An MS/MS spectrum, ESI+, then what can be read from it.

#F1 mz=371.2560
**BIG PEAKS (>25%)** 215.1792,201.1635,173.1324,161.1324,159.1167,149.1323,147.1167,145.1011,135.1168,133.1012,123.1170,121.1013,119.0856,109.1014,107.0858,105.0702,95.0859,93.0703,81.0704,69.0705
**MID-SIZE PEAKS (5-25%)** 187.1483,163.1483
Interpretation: By mass alone: 173.1324 C13H17+, 163.1483 C12H19+, 161.1324 C12H17+, 159.1167 C12H15+, 149.1323 C11H17+, 145.1011 C11H13+, 119.0856 C9H11+, 109.1014 C8H13+, 107.0858 C8H11+, 105.0702 C8H9+, 95.0859 C7H11+, 93.0703 C7H9+, 81.0704 C6H9+, 69.0705 C5H9+. Formula: undetermined. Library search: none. Eluted at 6.6 min.

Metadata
Sample origin: Euphorbiaceae
MS platform: Q-Exactive Plus
Preparation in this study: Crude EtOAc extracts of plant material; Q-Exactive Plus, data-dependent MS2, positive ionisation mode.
Method: Q-Exactive Plus, ddMS2, positive mode
Extract: ethyl acetate
Material: plant crude extract
Setting: New Caledonia
Dataset: New Caledonian Euphorbiaceae part1
Accession: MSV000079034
